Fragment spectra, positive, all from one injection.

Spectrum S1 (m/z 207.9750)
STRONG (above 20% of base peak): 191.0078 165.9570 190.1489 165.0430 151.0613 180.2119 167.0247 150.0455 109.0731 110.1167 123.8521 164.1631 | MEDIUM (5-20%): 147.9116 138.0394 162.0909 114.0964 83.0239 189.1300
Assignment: No confident match or formula. Observed at 87.4 min.

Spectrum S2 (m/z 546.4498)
STRONG (above 20% of base peak): 100.1115 [C6H14N+] 133.0857 291.2314 [C19H31O2+] | MEDIUM (5-20%): 165.0902 [C10H13O2+] 247.2027 304.3411 460.0941 239.0015 511.2009 235.8332 141.0724 209.1178 140.1862 106.8614 141.9419 219.0908 130.0492 [C5H8NO3+]
Assignment: Ion formula probably C34H60NO4+. A better scan would help confirm this. Observed at 87.6 min.

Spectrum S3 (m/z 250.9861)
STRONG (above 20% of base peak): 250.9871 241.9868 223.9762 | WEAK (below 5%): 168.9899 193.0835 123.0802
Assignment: Reads as inorganic or metal-containing ion. Observed at 87.8 min.

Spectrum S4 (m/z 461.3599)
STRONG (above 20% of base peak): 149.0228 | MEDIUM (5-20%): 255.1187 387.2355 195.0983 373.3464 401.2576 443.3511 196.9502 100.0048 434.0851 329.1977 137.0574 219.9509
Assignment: Tentative formulas, best first: C29H49O4+ (36% of fragment height). Under C29H49O4+: fragment formulas: 443.3511 C29H47O3+, 373.3464 C26H45O+, 149.0228 C8H5O3+. Observed at 87.8 min.

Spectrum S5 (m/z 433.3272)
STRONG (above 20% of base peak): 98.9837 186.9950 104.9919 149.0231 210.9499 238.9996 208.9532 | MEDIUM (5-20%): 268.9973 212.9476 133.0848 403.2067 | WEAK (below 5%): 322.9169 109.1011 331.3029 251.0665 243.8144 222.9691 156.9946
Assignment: Ion formula probably C27H45O4+. A better scan would help confirm this. Some main peaks are unassigned, so the spectrum may be mixed. Observed at 87.9 min.

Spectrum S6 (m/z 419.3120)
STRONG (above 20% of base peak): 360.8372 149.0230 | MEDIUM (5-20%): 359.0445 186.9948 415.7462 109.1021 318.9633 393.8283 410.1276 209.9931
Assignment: C26H43O4+; most likely C26H42O4 as [M+H]+. No structure assigned. Observed at 87.9 min.

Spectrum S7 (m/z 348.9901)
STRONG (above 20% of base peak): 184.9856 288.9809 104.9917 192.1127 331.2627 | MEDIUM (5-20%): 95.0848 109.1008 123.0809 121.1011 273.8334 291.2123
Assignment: Fragments with one fitting formula: 123.0809 C8H11O+, 121.1011 C9H13+, 109.1008 C8H13+, 95.0848 C7H11+. Observed at 87.9 min.

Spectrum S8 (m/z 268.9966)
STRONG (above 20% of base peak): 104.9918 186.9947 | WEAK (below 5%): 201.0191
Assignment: Probably not a sample metabolite as such: salt cluster ion, C6H9O6Na4+. Observed at 88.0 min.

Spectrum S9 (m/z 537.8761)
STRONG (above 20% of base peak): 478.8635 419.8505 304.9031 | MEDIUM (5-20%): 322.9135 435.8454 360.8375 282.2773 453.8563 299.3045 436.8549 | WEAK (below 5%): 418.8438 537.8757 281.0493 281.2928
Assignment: Reads as inorganic or metal-containing ion. Observed at 88.0 min.

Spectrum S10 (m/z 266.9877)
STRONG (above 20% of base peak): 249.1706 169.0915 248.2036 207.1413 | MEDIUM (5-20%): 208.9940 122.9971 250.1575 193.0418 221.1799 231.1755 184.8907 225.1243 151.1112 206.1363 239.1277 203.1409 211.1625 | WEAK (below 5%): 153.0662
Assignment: Reads as inorganic or metal-containing ion. A better scan would help confirm this. Observed at 88.1 min.

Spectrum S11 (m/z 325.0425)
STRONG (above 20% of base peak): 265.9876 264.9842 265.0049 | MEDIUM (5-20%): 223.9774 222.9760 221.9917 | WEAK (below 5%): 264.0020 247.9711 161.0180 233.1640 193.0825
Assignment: Probably not a sample metabolite as such: calcium adduct ion, CaC16H15NO2S+. Observed at 88.3 min.

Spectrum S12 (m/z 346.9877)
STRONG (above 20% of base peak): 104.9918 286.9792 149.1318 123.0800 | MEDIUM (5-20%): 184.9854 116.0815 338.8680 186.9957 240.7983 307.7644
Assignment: Fragments with one fitting formula: 116.0815 C4H10N3O+. Observed at 88.4 min.

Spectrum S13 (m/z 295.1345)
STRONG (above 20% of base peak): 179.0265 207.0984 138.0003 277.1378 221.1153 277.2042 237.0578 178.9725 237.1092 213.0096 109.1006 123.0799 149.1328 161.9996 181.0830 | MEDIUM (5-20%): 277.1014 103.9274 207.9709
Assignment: Fragments with one fitting formula: 109.1006 C8H13+. Observed at 88.9 min.

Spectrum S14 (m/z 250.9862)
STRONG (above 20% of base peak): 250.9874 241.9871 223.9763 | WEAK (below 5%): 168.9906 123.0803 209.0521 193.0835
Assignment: Reads as inorganic or metal-containing ion. Observed at 88.9 min.

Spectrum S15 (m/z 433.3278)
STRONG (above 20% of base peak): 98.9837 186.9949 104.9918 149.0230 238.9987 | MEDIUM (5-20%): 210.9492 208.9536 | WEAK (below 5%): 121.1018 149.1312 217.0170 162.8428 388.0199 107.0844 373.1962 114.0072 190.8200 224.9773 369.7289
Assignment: Ion formula probably C27H45O4+. A better scan would help confirm this. Some main peaks are unassigned, so the spectrum may be mixed. Observed at 89.0 min.

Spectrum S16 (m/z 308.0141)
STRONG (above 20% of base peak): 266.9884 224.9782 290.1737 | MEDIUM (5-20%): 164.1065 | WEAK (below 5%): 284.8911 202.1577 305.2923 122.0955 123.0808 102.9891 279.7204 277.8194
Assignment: Tentative formulas, best first: C9H11NO9P+ (54% of fragment height); C11H11KNO7+ (54% of fragment height). Top candidate: [M+H]+ of C9H10NO9P. Under C9H11NO9P+: assigned ions: 266.9884 C7H8O9P+, 224.9782 C5H6O8P+. Observed at 89.1 min.

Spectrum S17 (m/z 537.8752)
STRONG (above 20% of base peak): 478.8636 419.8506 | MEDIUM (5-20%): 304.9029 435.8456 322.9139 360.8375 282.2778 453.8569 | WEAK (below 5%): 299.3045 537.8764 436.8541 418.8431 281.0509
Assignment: Reads as inorganic or metal-containing ion. Observed at 89.1 min.

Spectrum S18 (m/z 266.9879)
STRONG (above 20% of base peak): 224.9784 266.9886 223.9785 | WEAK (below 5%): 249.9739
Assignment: Reads as inorganic or metal-containing ion. Observed at 89.3 min.

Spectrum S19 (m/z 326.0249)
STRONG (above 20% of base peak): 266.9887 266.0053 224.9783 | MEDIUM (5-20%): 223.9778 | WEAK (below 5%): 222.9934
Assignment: Neutral losses: C2H4O2 to 266.0053. Tentative formulas, best first: C12H12N3O4S2+ (91% of fragment height). Observed at 89.4 min.

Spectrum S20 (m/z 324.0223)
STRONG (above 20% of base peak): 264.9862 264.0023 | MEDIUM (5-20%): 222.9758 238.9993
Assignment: Neutral losses: C2H4O2 to 264.0023. Tentative formulas, best first: C11H12NNaO7P+ (86% of fragment height). Observed at 89.4 min.

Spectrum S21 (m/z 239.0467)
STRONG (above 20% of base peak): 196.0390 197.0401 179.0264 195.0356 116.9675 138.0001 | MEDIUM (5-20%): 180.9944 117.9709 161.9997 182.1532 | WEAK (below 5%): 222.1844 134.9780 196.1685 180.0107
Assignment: Reads as inorganic or metal-containing ion. A better scan would help confirm this. Observed at 89.4 min.

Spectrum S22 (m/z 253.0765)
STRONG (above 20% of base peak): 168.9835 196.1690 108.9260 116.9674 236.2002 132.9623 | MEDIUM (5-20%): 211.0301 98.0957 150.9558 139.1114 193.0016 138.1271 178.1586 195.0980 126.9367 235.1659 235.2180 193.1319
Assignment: Neutral losses: C3H6 to 211.0301. Fragments with one fitting formula: 98.0957 C6H12N+. Observed at 89.7 min.

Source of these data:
Source: Homo sapiens
Instrument: LTQ Orbitrap Velos
Sample metadata: material: Calu-3 2B4 cells; method: lipidomics, positive mode; treatment: MERS-CoV delta16 mutant infection; time: 3 hours
Dataset: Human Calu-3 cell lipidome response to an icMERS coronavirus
